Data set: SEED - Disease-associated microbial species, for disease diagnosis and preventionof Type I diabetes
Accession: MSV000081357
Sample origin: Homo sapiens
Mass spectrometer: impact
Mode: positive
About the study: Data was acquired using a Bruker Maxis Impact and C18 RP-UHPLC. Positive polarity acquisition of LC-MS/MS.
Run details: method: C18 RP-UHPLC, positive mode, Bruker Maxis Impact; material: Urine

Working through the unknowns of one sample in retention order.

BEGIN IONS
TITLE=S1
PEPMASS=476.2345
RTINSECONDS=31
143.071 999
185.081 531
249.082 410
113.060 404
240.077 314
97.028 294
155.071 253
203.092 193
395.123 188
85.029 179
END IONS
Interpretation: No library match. No confident formula.

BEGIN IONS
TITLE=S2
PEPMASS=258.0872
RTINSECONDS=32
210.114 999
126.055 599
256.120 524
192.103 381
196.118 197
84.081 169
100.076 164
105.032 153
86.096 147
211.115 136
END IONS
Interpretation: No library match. No confident formula. Low-mass fragments fit 86.096 C5H12N+, 84.081 C5H10N+.

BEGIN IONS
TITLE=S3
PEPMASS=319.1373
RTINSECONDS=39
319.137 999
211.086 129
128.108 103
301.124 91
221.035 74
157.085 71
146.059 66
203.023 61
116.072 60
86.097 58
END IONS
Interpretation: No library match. No confident formula. Mass differences fit C6H10O5 to 157.085. Low-mass fragments fit 116.072 C5H10NO2+, 86.097 C5H12N+.

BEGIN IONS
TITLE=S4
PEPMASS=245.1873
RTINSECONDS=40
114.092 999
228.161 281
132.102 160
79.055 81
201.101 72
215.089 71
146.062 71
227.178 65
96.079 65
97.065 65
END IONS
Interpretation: Ion C12H25N2O3+, likely [M+H]+ of C12H24N2O3; structure open. Confidence 0.80.
Possible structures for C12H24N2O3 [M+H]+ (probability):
  N-(6-aminohexanoyl)-6-aminohexanoic acid, NCCCCCC(=O)NCCCCCC(=O)O 0.40
  other 0.60
Assigned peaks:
  228.161 C12H22NO3+ (loss of NH3)
  227.178 C12H23N2O2+ (loss of H2O)
  132.102 C6H14NO2+
  114.092 C6H12NO+
  97.065 C6H9O+
  96.079 C6H10N+
  79.055 C6H7+

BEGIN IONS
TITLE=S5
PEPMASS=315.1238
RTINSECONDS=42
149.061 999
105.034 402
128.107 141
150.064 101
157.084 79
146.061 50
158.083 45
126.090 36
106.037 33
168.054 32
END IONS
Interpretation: Likely Diethylene glycol dibenzoate, O=C(OCCOCCOC(=O)c1ccccc1)c1ccccc1 or a close isomer (C18H18O5, [M+H]+). Confidence 0.84.
Possible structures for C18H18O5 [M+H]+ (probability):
  Diethylene glycol dibenzoate, O=C(OCCOCCOC(=O)c1ccccc1)c1ccccc1 0.42
  other 0.58
Assigned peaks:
  149.061 C9H9O2+
  105.034 C7H5O+

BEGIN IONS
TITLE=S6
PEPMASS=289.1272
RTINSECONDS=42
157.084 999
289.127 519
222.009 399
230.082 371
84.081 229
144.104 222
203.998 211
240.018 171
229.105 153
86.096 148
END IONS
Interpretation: Best ion formula, uncertain: C14H17N4O3+. A better scan would help confirm this. Confidence 0.67.
Assigned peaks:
  289.127 C14H17N4O3+ precursor
  230.082 C13H12NO3+ (loss of CH5N3)
  86.096 C5H12N+
  84.081 C5H10N+

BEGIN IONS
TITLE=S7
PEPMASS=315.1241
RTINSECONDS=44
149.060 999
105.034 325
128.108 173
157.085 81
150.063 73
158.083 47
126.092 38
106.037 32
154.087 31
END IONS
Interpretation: Likely Diethylene glycol dibenzoate, O=C(OCCOCCOC(=O)c1ccccc1)c1ccccc1 or a close isomer (C18H18O5, [M+H]+). Confidence 0.84.
Possible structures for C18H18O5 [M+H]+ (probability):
  Diethylene glycol dibenzoate, O=C(OCCOCCOC(=O)c1ccccc1)c1ccccc1 0.42
  other 0.58
Assigned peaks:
  157.085 C8H13O3+
  149.060 C9H9O2+
  105.034 C7H5O+

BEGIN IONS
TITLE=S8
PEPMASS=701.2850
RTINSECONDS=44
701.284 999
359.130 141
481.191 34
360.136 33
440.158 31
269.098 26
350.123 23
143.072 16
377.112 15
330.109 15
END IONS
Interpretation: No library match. Ranked ion formulas (unconfirmed): C42H41N2O8+ (93% of fragment height).

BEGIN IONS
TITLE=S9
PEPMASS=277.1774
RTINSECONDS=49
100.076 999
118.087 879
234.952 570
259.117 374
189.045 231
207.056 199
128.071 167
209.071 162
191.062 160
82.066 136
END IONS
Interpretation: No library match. No confident formula. Low-mass fragments fit 118.087 C5H12NO2+.

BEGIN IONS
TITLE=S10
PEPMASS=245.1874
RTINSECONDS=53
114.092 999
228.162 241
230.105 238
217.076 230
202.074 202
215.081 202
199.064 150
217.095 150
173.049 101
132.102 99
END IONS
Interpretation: Ion C12H25N2O3+, likely [M+H]+ of C12H24N2O3; structure open. Much of the strong signal is not assigned to this ion.

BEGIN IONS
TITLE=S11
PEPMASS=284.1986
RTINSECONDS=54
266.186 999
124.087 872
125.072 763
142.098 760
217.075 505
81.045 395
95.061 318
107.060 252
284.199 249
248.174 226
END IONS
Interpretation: Ion C14H26N3O3+, likely [M+H]+ of C14H25N3O3; structure open. A better scan would help confirm this. Confidence 0.91.
Assigned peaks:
  284.199 C14H26N3O3+ precursor
  266.186 C14H24N3O2+ (loss of H2O)
  248.174 C14H22N3O+ (loss of 2 H2O)
  142.098 C6H12N3O+
  125.072 C6H9N2O+
  124.087 C6H10N3+
  107.060 C6H7N2+
  95.061 C5H7N2+
  81.045 C4H5N2+

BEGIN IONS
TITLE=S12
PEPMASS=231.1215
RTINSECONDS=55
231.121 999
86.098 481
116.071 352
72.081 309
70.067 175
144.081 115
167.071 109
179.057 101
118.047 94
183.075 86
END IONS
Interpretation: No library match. No confident formula. Low-mass fragments fit 86.098 C5H12N+, 72.081 C4H10N+, 70.067 C4H8N+.

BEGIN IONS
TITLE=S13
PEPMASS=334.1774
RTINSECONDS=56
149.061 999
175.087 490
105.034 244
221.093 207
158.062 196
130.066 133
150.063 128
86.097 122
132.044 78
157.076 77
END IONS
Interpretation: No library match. Ranked ion formulas (unconfirmed): C17H24N3O4+ (100% of fragment height); C15H29NO5P+ (95% of fragment height). Low-mass fragments fit 86.097 C5H12N+.

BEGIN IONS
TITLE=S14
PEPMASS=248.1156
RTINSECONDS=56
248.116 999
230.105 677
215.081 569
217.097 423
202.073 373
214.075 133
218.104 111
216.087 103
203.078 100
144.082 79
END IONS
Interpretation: Best ion formula, uncertain: C11H14N5O2+. A better scan would help confirm this. Confidence 0.68.
Possible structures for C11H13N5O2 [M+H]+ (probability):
  CC(CO)c1cn2c3nc[nH]c3c(=O)n(C)c2n1 (in silico) 0.11
  other 0.89
Assigned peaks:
  248.116 C11H14N5O2+ precursor
  230.105 C11H12N5O+ (loss of H2O)
  218.104 C10H12N5O+ (loss of CH2O)
  202.073 C9H8N5O+ (loss of C2H6O)

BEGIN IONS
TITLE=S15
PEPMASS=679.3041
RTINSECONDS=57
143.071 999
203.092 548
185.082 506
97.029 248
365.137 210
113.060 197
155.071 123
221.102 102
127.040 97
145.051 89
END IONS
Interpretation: Ion C27H51O19+, likely [M+H]+ of C27H50O19; structure open. Confidence 0.83.
Assigned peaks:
  365.137 C22H21O5+
  221.102 C9H17O6+
  203.092 C9H15O5+
  185.082 C9H13O4+
  155.071 C8H11O3+
  145.051 C6H9O4+
  143.071 C7H11O3+
  127.040 C6H7O3+
  113.060 C6H9O2+
  97.029 C5H5O2+

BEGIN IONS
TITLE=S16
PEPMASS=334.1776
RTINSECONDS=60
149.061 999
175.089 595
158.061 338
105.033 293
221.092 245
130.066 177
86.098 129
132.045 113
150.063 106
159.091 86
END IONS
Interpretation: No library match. Ranked ion formulas (unconfirmed): C17H24N3O4+ (90% of fragment height). Low-mass fragments fit 86.098 C5H12N+.

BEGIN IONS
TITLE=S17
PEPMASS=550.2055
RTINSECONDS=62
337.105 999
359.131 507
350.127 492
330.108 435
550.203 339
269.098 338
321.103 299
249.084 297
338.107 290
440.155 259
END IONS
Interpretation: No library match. Ranked ion formulas (unconfirmed): C23H37NO12P+ (97% of fragment height); C28H33NNaO9+ (97% of fragment height).

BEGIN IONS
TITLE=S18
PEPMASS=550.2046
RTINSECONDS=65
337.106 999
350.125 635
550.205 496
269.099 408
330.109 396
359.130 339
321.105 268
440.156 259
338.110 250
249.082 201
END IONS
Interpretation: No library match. Ranked ion formulas (unconfirmed): C23H37NO12P+ (100% of fragment height); C28H33NNaO9+ (100% of fragment height).

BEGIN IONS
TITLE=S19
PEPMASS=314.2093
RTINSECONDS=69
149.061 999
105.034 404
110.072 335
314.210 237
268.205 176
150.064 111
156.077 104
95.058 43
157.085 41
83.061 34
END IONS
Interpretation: Best ion formula, uncertain: C15H28N3O4+. Confidence 0.50.
Assigned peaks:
  314.210 C15H28N3O4+ precursor
  268.205 C14H26N3O2+ (loss of CH2O2)
  156.077 C6H10N3O2+
  149.061 C9H9O2+
  110.072 C5H8N3+
  105.034 C7H5O+

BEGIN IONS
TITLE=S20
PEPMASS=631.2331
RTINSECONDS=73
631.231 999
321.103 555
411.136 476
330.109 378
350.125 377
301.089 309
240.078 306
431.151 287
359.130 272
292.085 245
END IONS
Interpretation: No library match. No confident formula.

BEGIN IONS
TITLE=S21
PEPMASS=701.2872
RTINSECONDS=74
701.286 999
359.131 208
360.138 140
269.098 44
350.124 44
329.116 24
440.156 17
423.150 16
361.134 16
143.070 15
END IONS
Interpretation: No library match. Ranked ion formulas (unconfirmed): C42H41N2O8+ (90% of fragment height).

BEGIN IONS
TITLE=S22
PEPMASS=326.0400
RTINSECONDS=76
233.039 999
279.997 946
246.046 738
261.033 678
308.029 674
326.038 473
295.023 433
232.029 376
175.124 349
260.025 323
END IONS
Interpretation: Likely Urothion, CSc1c(C(O)CO)sc2nc3nc(N)[nH]c(=O)c3nc12 (C11H11N5O3S2, [M+H]+). Confidence 0.76.
Possible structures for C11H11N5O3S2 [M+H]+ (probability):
  Urothion, CSc1c(C(O)CO)sc2nc3nc(N)[nH]c(=O)c3nc12 0.76
  other 0.24
Assigned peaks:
  326.038 C11H12N5O3S2+ precursor
  308.029 C11H10N5O2S2+ (loss of H2O)
  279.997 C9H6N5O2S2+ (loss of C2H6O)
  232.029 C9H6N5OS+ (loss of C2H6O2S)

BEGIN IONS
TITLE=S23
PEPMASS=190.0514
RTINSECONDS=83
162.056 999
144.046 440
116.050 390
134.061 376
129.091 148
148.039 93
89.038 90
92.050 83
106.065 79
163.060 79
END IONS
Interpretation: Likely metal adduct ion. Confidence 0.68.

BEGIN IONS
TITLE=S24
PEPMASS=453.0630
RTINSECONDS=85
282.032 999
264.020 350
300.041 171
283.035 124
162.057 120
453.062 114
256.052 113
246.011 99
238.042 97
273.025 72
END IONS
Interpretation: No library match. Ranked ion formulas (unconfirmed): C18H17N2O10S+ (100% of fragment height).

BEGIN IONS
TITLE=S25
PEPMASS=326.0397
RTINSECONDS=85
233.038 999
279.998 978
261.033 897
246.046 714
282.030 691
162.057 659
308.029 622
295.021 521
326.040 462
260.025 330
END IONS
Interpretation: Likely Urothion, CSc1c(C(O)CO)sc2nc3nc(N)[nH]c(=O)c3nc12 (C11H11N5O3S2, [M+H]+). Confidence 0.79.
Possible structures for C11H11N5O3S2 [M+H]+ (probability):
  Urothion, CSc1c(C(O)CO)sc2nc3nc(N)[nH]c(=O)c3nc12 0.79
  other 0.21
Assigned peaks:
  326.040 C11H12N5O3S2+ precursor
  308.029 C11H10N5O2S2+ (loss of H2O)
  279.998 C9H6N5O2S2+ (loss of C2H6O)

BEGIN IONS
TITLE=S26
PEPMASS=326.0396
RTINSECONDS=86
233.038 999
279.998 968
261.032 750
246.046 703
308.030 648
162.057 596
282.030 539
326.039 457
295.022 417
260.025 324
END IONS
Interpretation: Likely Urothion, CSc1c(C(O)CO)sc2nc3nc(N)[nH]c(=O)c3nc12 (C11H11N5O3S2, [M+H]+). Confidence 0.79.
Possible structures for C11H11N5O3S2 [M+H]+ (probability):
  Urothion, CSc1c(C(O)CO)sc2nc3nc(N)[nH]c(=O)c3nc12 0.79
  other 0.21
Assigned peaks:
  326.039 C11H12N5O3S2+ precursor
  308.030 C11H10N5O2S2+ (loss of H2O)
  279.998 C9H6N5O2S2+ (loss of C2H6O)
  162.057 C9H8NO2+

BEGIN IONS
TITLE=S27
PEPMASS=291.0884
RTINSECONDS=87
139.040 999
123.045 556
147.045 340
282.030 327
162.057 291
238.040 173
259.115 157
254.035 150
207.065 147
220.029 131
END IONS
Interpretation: [M+H]+ of C15H14O6; best candidate, uncertain: epicatechin, Oc1cc(O)c2c(c1)OC(c1ccc(O)c(O)c1)C(O)C2. Class: Flavonoids. Confidence 0.58.
Possible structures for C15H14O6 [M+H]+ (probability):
  epicatechin, Oc1cc(O)c2c(c1)OC(c1ccc(O)c(O)c1)C(O)C2 0.58
  3`,4,4`,5,7-Pentahydroxyflavan, Oc1cc(O)c2c(c1)OC(c1ccc(O)c(O)c1)CC2O 0.04
  other 0.38
Assigned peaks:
  207.065 C11H11O4+ (loss of C4H4O2)
  147.045 C9H7O2+
  139.040 C7H7O3+
  123.045 C7H7O2+

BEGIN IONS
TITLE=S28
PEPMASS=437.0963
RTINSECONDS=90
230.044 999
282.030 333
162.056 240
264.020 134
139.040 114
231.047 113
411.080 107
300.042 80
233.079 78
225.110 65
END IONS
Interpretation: Best ion formula, uncertain: C20H18N2NaO8+. Confidence 0.87.
Assigned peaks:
  162.056 C9H8NO2+
  139.040 C7H7O3+

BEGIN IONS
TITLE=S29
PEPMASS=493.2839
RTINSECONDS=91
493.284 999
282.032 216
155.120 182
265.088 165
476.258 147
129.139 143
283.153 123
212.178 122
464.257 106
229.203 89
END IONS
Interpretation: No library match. No confident formula. Mass differences fit NH3 to 476.258. Low-mass fragments fit 129.139 C7H17N2+.

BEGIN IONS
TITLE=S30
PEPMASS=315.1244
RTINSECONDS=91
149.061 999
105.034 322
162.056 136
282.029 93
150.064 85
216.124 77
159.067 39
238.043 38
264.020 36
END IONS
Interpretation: Likely Diethylene glycol dibenzoate, O=C(OCCOCCOC(=O)c1ccccc1)c1ccccc1 or a close isomer (C18H18O5, [M+H]+). Confidence 0.85.
Possible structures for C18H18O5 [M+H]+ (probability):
  Diethylene glycol dibenzoate, O=C(OCCOCCOC(=O)c1ccccc1)c1ccccc1 0.43
  other 0.57
Assigned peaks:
  149.061 C9H9O2+
  105.034 C7H5O+

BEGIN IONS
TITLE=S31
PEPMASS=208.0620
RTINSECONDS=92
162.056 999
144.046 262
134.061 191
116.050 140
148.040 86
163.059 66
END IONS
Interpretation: Ion C10H10NO4+, likely [M+H]+ of C10H9NO4; structure open. Class: Indoles and derivatives. A better scan would help confirm this. Confidence 0.93.
Possible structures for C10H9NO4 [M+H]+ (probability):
  2-(7-hydroxy-2-oxo-1,3-dihydroindol-3-yl)acetic acid, O=C(O)CC1C(=O)Nc2c(O)cccc21 0.12
  2-(6-hydroxy-2-oxo-1,3-dihydroindol-3-yl)acetic acid, O=C(O)CC1C(=O)Nc2cc(O)ccc21 0.04
  2-(5-hydroxy-2-oxo-1,3-dihydroindol-3-yl)acetic acid, O=C(O)CC1C(=O)Nc2ccc(O)cc21 (in silico) 0.03
  other 0.81
Assigned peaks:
  162.056 C9H8NO2+ (loss of CH2O2)
  148.040 C8H6NO2+ (loss of C2H4O2)
  144.046 C9H6NO+ (loss of CH2O2 + H2O)
  134.061 C8H8NO+ (loss of C2H2O3)
  116.050 C8H6N+ (loss of C2H4O4)

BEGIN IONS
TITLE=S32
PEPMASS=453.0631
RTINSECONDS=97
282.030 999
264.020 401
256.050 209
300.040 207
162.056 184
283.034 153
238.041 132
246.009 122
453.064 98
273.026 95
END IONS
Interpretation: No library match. Ranked ion formulas (unconfirmed): C15H21N2O10S2+ (100% of fragment height).

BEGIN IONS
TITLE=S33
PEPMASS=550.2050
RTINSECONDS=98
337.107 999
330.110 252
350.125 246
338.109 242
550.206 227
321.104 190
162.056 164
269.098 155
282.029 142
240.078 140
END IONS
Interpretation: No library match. Ranked ion formulas (unconfirmed): C23H37NO12P+ (100% of fragment height).

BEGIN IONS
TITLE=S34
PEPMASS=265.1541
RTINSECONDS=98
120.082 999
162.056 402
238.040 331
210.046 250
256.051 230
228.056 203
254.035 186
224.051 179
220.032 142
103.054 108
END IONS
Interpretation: Best ion formula, uncertain: C14H21N2O3+. A better scan would help confirm this. Much of the strong signal is not assigned to this ion.
